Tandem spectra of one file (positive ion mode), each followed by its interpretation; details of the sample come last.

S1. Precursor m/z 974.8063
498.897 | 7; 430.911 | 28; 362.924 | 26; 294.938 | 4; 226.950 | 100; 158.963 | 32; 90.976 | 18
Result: Likely salt cluster ion: C14H10O24F6Na13+. Retention 0.6 min.

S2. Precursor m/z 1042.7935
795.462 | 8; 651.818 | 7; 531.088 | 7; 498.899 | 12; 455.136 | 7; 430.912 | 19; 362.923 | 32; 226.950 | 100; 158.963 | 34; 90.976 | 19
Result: Likely salt cluster ion: C15H11O26F6Na14+. Retention 0.6 min.

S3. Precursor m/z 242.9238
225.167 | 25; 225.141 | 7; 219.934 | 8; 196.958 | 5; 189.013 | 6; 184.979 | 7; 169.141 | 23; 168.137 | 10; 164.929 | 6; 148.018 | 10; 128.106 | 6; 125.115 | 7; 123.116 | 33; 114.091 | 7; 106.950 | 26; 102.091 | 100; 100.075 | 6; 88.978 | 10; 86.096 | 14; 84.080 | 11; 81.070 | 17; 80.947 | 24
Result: Formula: undetermined. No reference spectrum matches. Retention 0.7 min.

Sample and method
Source given for the study: environmental samples
MS platform: Q Exactive
Preparation in this study: PPL solid-phase extraction of seawater and aerosol samples, methanol elution, LC-MS on Q Exactive.
Sample: extract: PPL solid-phase extraction, methanol elution; time: bloom 2A
Project: IIN - MART2018 Sea Spray Aerosol
Keywords: Aerosol, DOM, Sea Spray Aerosol, Non-targted metabolomics
